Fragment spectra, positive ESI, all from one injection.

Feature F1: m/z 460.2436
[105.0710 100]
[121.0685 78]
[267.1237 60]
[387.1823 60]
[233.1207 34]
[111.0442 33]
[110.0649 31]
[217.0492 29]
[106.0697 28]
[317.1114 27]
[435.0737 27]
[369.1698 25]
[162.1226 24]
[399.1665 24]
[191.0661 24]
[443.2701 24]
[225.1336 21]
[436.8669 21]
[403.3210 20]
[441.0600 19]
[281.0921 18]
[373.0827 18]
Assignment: Low-mass fragments fit 162.1226 C6H16N3O2+, 105.0710 C8H9+. Formula: undetermined. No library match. tR 292 s.

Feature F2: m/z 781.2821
[409.1607 100]
[395.1099 40]
[410.1666 21]
[396.1155 16]
[689.2519 6] "C36H42NaO12+ (C6H4O lost)"
[694.0140 5]
[320.0216 5]
[382.0815 4]
[675.1011 4]
[267.0485 4]
[290.2077 4]
[708.3433 4]
[457.2965 4]
[512.3447 4]
[365.1515 4]
[365.0608 4]
[539.2903 4]
[697.1806 3]
[184.0669 3]
[411.1702 3]
[513.2195 3]
[397.2202 3]
Assignment: Tentative composition C42H46NaO13+. (p = 0.58). tR 306 s.

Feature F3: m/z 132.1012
[132.1012 100] "precursor"
[86.0965 37] "C5H12N+ (CH2O2 lost)"
[86.5721 3]
Assignment: Likely formula C6H13NO2 ([M+H]+, ion C6H14NO2+). This scan alone may not settle the call. (p = 0.79). tR 337 s.
Structure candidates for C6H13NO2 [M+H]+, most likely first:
10% Leucine, CC(C)CC(N)C(=O)O
5% Isoleucine, CCC(C)C(N)C(=O)O
85% none of these

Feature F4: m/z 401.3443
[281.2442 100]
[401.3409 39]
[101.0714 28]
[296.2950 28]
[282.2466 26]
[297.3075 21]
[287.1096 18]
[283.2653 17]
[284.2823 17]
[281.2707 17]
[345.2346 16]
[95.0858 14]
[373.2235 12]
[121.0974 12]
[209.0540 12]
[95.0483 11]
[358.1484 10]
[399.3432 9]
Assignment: Tentative composition C23H46NO4+. The selected precursor is its M+1 isotope peak. tR 347 s.

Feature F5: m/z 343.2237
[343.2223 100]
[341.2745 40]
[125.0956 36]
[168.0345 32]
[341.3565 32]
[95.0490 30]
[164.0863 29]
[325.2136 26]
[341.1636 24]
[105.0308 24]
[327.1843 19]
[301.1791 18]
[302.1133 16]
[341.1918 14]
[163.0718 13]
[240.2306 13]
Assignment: Tentative composition C20H32NaO3+. This ion alone may not settle the call. tR 369 s.

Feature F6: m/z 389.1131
[223.0653 100] "C14H8FN2+"
[167.0545 79]
[297.0763 55] "C18H10F3N+•"
[281.0453 47] "C17H6F3N+•"
[387.3350 37]
[299.0590 33]
[356.0732 29]
[387.2003 28]
[319.2964 26]
[224.0647 25]
[232.9213 25]
[329.2154 25]
[387.2844 25]
[226.0555 23]
[269.0650 22]
[387.3583 21]
[208.0336 18]
[209.1515 18]
[207.0328 18]
[166.8054 17]
[298.2810 17]
[326.3554 17]
Assignment: Tentative composition C20H16F3N2O3+. This scan alone may not settle the call. (p = 0.81). tR 378 s.

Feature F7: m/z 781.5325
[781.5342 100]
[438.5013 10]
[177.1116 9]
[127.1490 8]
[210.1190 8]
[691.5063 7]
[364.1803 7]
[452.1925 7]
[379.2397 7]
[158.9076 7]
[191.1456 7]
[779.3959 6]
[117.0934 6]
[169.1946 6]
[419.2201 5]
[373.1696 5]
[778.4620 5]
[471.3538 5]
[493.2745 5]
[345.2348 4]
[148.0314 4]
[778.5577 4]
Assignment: Low-mass fragments fit 169.1946 C12H25+, 127.1490 C9H19+. Formula: undetermined. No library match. tR 391 s.

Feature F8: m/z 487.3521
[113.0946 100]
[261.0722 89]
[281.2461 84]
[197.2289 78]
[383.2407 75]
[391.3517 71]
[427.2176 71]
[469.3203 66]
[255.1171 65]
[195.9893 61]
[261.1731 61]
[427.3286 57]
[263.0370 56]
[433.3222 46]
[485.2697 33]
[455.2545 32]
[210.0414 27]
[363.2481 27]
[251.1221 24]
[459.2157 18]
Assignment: Losses from the precursor: 3 H2O to 433.3222, C2H4O2 to 427.3286. Formula: undetermined. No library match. tR 401 s.

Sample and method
Organism: Homo sapiens
MS platform: maXis
Preparation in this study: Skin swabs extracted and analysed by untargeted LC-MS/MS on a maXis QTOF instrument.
Sample: material: skin swab; clinical group: psoriasis
Project: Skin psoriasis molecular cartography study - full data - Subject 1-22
